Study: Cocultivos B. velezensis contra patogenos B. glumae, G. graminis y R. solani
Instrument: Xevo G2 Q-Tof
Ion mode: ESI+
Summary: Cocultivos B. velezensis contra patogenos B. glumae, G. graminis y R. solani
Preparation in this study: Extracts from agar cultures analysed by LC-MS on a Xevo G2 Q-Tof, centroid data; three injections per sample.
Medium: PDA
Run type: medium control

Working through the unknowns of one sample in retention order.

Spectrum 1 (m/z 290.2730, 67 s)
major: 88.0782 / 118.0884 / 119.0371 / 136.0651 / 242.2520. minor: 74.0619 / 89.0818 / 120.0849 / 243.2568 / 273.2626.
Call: Best ion formula, uncertain: C16H36NO3+. Some main peaks are unassigned, so the spectrum may be mixed.

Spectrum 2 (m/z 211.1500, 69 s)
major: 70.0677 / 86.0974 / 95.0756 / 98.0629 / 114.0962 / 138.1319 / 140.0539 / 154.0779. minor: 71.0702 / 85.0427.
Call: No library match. Formula: undetermined.

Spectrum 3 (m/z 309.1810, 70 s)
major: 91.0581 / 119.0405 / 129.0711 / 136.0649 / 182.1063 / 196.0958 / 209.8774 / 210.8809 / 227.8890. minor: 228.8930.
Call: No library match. Formula: undetermined. Fragments with one fitting formula: 129.0711 C10H9+.
